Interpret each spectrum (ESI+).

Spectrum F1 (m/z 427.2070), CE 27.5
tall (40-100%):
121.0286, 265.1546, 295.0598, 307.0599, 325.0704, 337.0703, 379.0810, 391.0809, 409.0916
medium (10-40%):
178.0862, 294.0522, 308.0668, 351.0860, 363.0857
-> Mass differences fit C6H10O5 to 265.1546.

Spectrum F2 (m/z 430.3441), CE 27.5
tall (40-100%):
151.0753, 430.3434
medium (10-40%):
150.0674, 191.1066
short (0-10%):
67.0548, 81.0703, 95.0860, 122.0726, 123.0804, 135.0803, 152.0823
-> Small ions: 152.0823 C7H10N3O+, 123.0804 C8H11O+, 95.0860 C7H11+. Tentative formulas, best first: C24H49NO3P+ (86% of fragment height).

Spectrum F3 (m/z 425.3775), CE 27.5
tall (40-100%):
81.0706 [C6H9+], 93.0702 [C7H9+], 95.0860 [C7H11+], 107.0857 [C8H11+], 109.1014 [C8H13+], 121.1014 [C9H13+]
medium (10-40%):
67.0549 [C5H7+], 69.0705 [C5H9+], 119.0859 [C9H11+], 123.1167 [C9H15+], 145.1008 [C11H13+], 149.1323 [C11H17+], 189.1647 [C14H21+], 425.3767 [C30H49O+ (precursor)]
-> Likely formula C30H48O ([M+H]+, ion C30H49O+). Confidence 0.85.
Candidates for C30H48O [M+H]+, with the chance of each: Lupenone, C=C(C)C1CCC2(C)CCC3(C)C(CCC4C5(C)CCC(=O)C(C)(C)C5CCC43C)C12: 0.14; CC1=CCCC2C1(C)CCC1C2(C=O)CCC2(C)C3CCC(C(C)C)C3(C)CCC12C: 0.05; C=C(C)C1CCC2(C)C1CCC1(C)C2CCC2C3(C)CCC(=O)C(C)(C)C3CCC21C: 0.04; none of these: 0.77

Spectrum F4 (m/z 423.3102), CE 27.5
tall (40-100%):
179.1429 [C12H19O+], 423.3117 [C25H43O5+ (precursor)]
medium (10-40%):
67.0549 [C5H7+], 81.0705 [C6H9+], 93.0703 [C7H9+], 95.0859 [C7H11+], 107.0858 [C8H11+], 109.0651 [C7H9O+], 109.1014 [C8H13+], 123.0806 [C8H11O+], 295.0599, 311.0547, 331.2628 [C22H35O2+ (C3H8O3 lost)], 367.1173
-> Likely formula C25H42O5 ([M+H]+, ion C25H43O5+). Confidence 0.79.
Candidates for C25H42O5 [M+H]+, with the chance of each: CCCCCc1oc(C=CCCCCCCCCC(=O)OCC(O)CO)c(C)c1C (in silico): 0.16; none of these: 0.84

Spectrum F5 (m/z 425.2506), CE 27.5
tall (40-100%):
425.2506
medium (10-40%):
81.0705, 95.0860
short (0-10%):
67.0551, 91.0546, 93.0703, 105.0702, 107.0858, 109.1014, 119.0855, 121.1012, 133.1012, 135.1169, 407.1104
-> Small ions: 135.1169 C10H15+, 133.1012 C10H13+, 121.1012 C9H13+, 119.0855 C9H11+, 109.1014 C8H13+, 107.0858 C8H11+, 105.0702 C8H9+, 95.0860 C7H11+, 93.0703 C7H9+, 91.0546 C7H7+, 81.0705 C6H9+.

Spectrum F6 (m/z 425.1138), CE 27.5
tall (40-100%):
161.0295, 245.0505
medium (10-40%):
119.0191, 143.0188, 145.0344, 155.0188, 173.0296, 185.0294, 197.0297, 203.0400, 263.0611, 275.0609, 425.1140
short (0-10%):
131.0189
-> Mass differences fit C6H10O5 to 263.0611, C6H12O6 to 245.0505.

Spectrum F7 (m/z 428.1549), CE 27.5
tall (40-100%):
180.1018 [C10H14NO2+]
medium (10-40%):
162.0913 [C10H12NO+]
short (0-10%):
147.0440, 428.1544 [C19H26NO10+ (precursor)]
-> Tentative composition C19H26NO10+. Confidence 0.60.

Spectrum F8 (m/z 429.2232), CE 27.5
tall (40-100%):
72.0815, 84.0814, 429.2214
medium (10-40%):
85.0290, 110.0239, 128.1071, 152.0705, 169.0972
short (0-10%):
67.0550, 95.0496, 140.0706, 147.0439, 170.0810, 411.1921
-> Small ions: 170.0810 C8H12NO3+, 169.0972 C8H13N2O2+, 152.0705 C8H10NO2+, 140.0706 C7H10NO2+, 128.1071 C7H14NO+, 110.0239 C5H4NO2+, 95.0496 C6H7O+, 85.0290 C4H5O2+, 84.0814 C5H10N+.

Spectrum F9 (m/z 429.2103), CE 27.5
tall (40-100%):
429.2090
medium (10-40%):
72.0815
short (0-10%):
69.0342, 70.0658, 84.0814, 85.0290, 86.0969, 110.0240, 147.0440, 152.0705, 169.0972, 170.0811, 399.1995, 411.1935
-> Mass differences fit CH2O to 399.1995. Small ions: 170.0811 C8H12NO3+, 169.0972 C8H13N2O2+, 152.0705 C8H10NO2+, 110.0240 C5H4NO2+, 86.0969 C5H12N+, 85.0290 C4H5O2+, 84.0814 C5H10N+, 70.0658 C4H8N+, 69.0342 C4H5O+.

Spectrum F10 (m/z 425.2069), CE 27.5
tall (40-100%):
110.0239 [C5H4NO2+], 183.1128 [C9H15N2O2+], 425.2071 [C24H29N2O5+ (precursor)]
medium (10-40%):
69.0707 [C5H9+], 166.0863 [C9H12NO2+]
short (0-10%):
72.0815 [C4H10N+], 82.0294 [C4H4NO+], 86.0970 [C5H12N+], 98.0241 [C4H4NO2+], 119.0491, 124.0393 [C6H6NO2+], 145.0283 [C9H5O2+], 147.0441 [C9H7O2+], 177.0548 [C10H9O3+]
-> [M+H]+ of C24H28N2O5; probably CCOC(=O)c1ccc(NC(=O)C(CC(C)C)N2C(=O)C3C4C=CC(C4)C3C2=O)cc1 or a near isomer. Confidence 0.71.
Candidates for C24H28N2O5 [M+H]+, with the chance of each: CCOC(=O)c1ccc(NC(=O)C(CC(C)C)N2C(=O)C3C4C=CC(C4)C3C2=O)cc1: 0.71; none of these: 0.29

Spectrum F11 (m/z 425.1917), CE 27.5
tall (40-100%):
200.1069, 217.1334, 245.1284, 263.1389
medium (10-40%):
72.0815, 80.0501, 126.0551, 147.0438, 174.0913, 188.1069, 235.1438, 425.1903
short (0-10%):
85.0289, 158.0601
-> Mass differences fit C6H10O5 to 263.1389, C6H12O6 to 245.1284. Tentative formulas, best first: C20H29N2O8+ (86% of fragment height). Top candidate: [M+H]+ of C20H28N2O8. Under C20H29N2O8+: peaks explained: 263.1389 C14H19N2O3+, 245.1284 C14H17N2O2+, 235.1438 C13H19N2O2+, 217.1334 C13H17N2O+, 200.1069 C13H14NO+, 188.1069 C12H14NO+, 174.0913 C11H12NO+, 158.0601 C10H8NO+, 147.0438 C9H7O2+, 126.0551 C6H8NO2+, 85.0289 C4H5O2+, 80.0501 C5H6N+, 72.0815 C4H10N+.

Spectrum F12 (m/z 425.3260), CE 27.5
tall (40-100%):
69.0706 [C5H9+], 81.0705 [C6H9+], 83.0862 [C6H11+], 95.0860 [C7H11+], 389.3049 [C25H41O3+ (2 H2O lost)]
medium (10-40%):
55.0551 [C4H7+], 57.0707 [C4H9+], 67.0551 [C5H7+], 93.0704 [C7H9+], 97.1015 [C7H13+], 107.0859 [C8H11+], 109.1015 [C8H13+], 125.0235 [C6H5O3+], 407.3154 [C25H43O4+ (H2O lost)]
-> Likely formula C25H44O5 ([M+H]+, ion C25H45O5+). Confidence 0.84.

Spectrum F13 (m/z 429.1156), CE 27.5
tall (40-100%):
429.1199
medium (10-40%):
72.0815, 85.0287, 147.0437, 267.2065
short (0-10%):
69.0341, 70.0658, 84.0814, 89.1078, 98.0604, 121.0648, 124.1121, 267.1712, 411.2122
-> Small ions: 124.1121 C8H14N+, 121.0648 C8H9O+, 98.0604 C5H8NO+, 89.1078 C4H13N2+, 85.0287 C4H5O2+, 84.0814 C5H10N+, 70.0658 C4H8N+, 69.0341 C4H5O+.

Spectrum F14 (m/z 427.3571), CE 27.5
tall (40-100%):
165.0912 [C10H13O2+], 427.3588 [C29H47O2+ (precursor)]
medium (10-40%):
55.0551 [C4H7+], 57.0707 [C4H9+], 69.0707 [C5H9+], 81.0705 [C6H9+], 83.0861 [C6H11+], 88.0221, 95.0860 [C7H11+], 97.1018 [C7H13+], 107.0860 [C8H11+], 149.0964 [C10H13O+], 191.1070 [C12H15O2+], 409.3451
-> Likely formula C29H46O2 ([M+H]+, ion C29H47O2+). Likely class: Prenol lipids. Confidence 0.81.
Candidates for C29H46O2 [M+H]+, with the chance of each: CC(C)=CCCC(C)=CCCC(C)CCCC1(C)CCc2c(C)c(O)c(C)c(C)c2O1: 0.49; none of these: 0.51

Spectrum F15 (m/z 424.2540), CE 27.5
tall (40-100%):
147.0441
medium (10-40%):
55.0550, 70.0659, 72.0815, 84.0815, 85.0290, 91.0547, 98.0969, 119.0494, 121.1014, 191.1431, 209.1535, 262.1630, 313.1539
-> Small ions: 121.1014 C9H13+, 98.0969 C6H12N+, 91.0547 C7H7+, 85.0290 C4H5O2+, 84.0815 C5H10N+.

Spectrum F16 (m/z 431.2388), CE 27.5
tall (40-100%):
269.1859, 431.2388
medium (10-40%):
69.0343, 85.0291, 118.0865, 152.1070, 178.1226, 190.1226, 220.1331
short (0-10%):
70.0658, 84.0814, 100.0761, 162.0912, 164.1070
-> Mass differences fit C6H10O5 to 269.1859. Small ions: 164.1070 C10H14NO+, 152.1070 C9H14NO+, 118.0865 C5H12NO2+, 100.0761 C5H10NO+, 85.0291 C4H5O2+, 84.0814 C5H10N+. Tentative formulas, best first: C20H35N2O8+ (89% of fragment height).

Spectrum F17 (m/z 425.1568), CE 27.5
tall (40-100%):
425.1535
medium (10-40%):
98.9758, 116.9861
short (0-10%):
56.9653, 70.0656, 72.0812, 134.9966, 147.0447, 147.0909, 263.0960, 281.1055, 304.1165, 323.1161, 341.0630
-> Small ions: 72.0812 C4H10N+, 70.0656 C4H8N+.

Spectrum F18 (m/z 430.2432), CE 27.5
tall (40-100%):
85.0291 [C4H5O2+], 95.0496 [C6H7O+], 250.1807 [C15H24NO2+], 268.1920 [C15H26NO3+], 299.0549, 353.0651, 430.2464 [C21H36NO8+ (precursor)]
medium (10-40%):
69.0343 [C4H5O+], 72.0815 [C4H10N+], 99.0445 [C5H7O2+], 147.0440 [C9H7O2+], 149.0962 [C10H13O+], 204.0867 [C8H14NO5+], 325.0695
-> Tentative composition C21H36NO8+. Confidence 0.59.

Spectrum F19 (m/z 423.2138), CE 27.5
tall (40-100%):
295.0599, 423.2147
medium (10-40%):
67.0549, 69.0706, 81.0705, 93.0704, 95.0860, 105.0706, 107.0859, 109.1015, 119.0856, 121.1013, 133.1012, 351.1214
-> Small ions: 133.1012 C10H13+, 121.1013 C9H13+, 119.0856 C9H11+, 109.1015 C8H13+, 107.0859 C8H11+, 105.0706 C8H9+, 95.0860 C7H11+, 93.0704 C7H9+, 81.0705 C6H9+.

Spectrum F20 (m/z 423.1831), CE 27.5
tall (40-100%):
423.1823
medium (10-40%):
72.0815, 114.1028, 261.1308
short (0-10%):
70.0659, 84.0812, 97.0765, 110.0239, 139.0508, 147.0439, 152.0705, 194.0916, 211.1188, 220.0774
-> Mass differences fit C6H10O5 to 261.1308. Small ions: 152.0705 C8H10NO2+, 139.0508 C6H7N2O2+, 114.1028 C5H12N3+, 110.0239 C5H4NO2+, 97.0765 C5H9N2+, 84.0812 C5H10N+.

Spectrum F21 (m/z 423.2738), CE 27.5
tall (40-100%):
67.0550 [C5H7+], 81.0705 [C6H9+], 93.0704 [C7H9+], 95.0860 [C7H11+], 97.0288 [C5H5O2+], 331.0961, 349.1068
medium (10-40%):
79.0549 [C6H7+], 99.0444 [C5H7O2+], 107.0859 [C8H11+], 109.1015 [C8H13+], 121.1014 [C9H13+], 295.0596, 405.1694
-> Ion formula C24H39O6+; adduct and structure open. Confidence 0.98.

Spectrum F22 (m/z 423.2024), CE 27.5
tall (40-100%):
114.1028 [C5H12N3+], 147.0440 [C9H7O2+], 423.2024 [C23H27N4O4+ (precursor)]
medium (10-40%):
72.0815 [C4H10N+], 97.0765 [C5H9N2+], 110.0240 [C5H4NO2+], 119.0494 [C8H7O+], 152.0706 [C8H10NO2+], 277.1658 [C14H21N4O2+]
short (0-10%):
91.0547 [C7H7+], 194.0926 [C9H12N3O2+], 211.1187 [C9H15N4O2+], 259.1558 [C14H19N4O+], 260.1388 [C14H18N3O2+]
-> Tentative composition C23H27N4O4+. Confidence 0.51.

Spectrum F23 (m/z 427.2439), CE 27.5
tall (40-100%):
247.1805 [C15H23N2O+], 265.1911 [C15H25N2O2+]
medium (10-40%):
72.0815 [C4H10N+], 147.0441 [C9H7O2+], 409.2072
short (0-10%):
98.0606, 98.0969 [C6H12N+], 112.0760 [C6H10NO+], 114.1029, 119.0495 [C8H7O+], 148.1120 [C10H14N+], 215.0701 [C13H11O3+], 235.1443 [C13H19N2O2+], 243.0654
-> Likely formula C21H34N2O7 ([M+H]+, ion C21H35N2O7+). Likely class: Lupin alkaloids. Confidence 0.74.

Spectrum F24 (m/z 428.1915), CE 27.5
tall (40-100%):
84.0814 [C5H10N+], 290.1596 [C13H24NO6+], 428.1893 [C20H30NO9+ (precursor)]
medium (10-40%):
55.0556, 85.0290 [C4H5O2+], 101.0601 [C5H9O2+], 128.1071 [C7H14NO+], 146.1175 [C7H16NO2+], 147.0441 [C9H7O2+], 272.1490 [C13H22NO5+], 308.1700 [C13H26NO7+]
short (0-10%):
72.0816 [C4H10N+], 83.0498 [C5H7O+], 127.0393 [C6H7O3+]
-> Tentative composition C20H30NO9+. Confidence 0.75.
Candidates for C20H30NO9 [M]+, with the chance of each: C#CC[N+](C)(C)CCCC(=O)OC1OCC(OC(C)=O)C(OC(C)=O)C1OC(C)=O: 0.30; none of these: 0.70

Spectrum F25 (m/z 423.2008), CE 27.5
tall (40-100%):
167.0703 [C9H11O3+], 261.1233
medium (10-40%):
163.0754 [C10H11O2+], 193.0857 [C11H13O3+]
short (0-10%):
79.0548 [C6H7+], 85.0290 [C4H5O2+], 105.0700 [C8H9+], 107.0495 [C7H7O+], 123.0440 [C7H7O2+], 131.0492 [C9H7O+], 149.0744, 161.0598 [C10H9O2+], 187.0753 [C12H11O2+], 293.1164 [C19H17O3+]
-> Likely formula C22H30O8 ([M+H]+, ion C22H31O8+). Confidence 0.78.
Candidates for C22H30O8 [M+H]+, with the chance of each: 5,5'-Dimethoxysecoisolariciresinol, COc1cc(CC(CO)C(CO)Cc2cc(OC)c(O)c(OC)c2)cc(OC)c1O: 0.38; COc1ccc(C(O)C(CO)C(CO)C(O)c2ccc(OC)c(OC)c2)cc1OC: 0.04; none of these: 0.58

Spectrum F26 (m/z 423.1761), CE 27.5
tall (40-100%):
261.1232 [C14H17N2O3+]
medium (10-40%):
167.0703 [C9H11O3+]
short (0-10%):
85.0289 [C4H5O2+], 91.0547 [C7H7+], 146.0599, 200.1067, 262.1265, 423.1736 [C20H27N2O8+ (precursor)]
-> Tentative composition C20H27N2O8+. Confidence 0.59.

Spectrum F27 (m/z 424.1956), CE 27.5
tall (40-100%):
145.0283 [C9H5O2+], 177.0545 [C10H9O3+], 262.1435 [C15H20NO3+]
short (0-10%):
117.0337 [C8H5O+], 149.0596, 424.1964 [C21H30NO8+ (precursor)]
-> Tentative composition C21H30NO8+. Confidence 0.51.

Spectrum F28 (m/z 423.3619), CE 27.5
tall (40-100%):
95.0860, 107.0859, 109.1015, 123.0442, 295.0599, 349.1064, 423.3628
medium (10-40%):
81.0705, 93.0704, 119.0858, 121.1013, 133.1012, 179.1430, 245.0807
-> Small ions: 133.1012 C10H13+, 123.0442 C7H7O2+, 121.1013 C9H13+, 119.0858 C9H11+, 109.1015 C8H13+, 107.0859 C8H11+, 95.0860 C7H11+, 93.0704 C7H9+, 81.0705 C6H9+.

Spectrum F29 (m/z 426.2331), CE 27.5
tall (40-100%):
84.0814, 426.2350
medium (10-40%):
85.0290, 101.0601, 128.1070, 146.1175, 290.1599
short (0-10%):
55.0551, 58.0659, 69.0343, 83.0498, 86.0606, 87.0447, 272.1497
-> Tentative formulas, best first: C18H36NO10+ (78% of fragment height). Under C18H36NO10+: assigned ions: 290.1599 C13H24NO6+, 101.0601 C5H9O2+, 87.0447 C4H7O2+, 85.0290 C4H5O2+, 83.0498 C5H7O+, 69.0343 C4H5O+, 55.0551 C4H7+.

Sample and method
Source given for the study: Ormosia hosiei
MS platform: Q Exactive
Data set: Reference metabolome of Ormosia hosiei, several tissues, redundant spectra removed
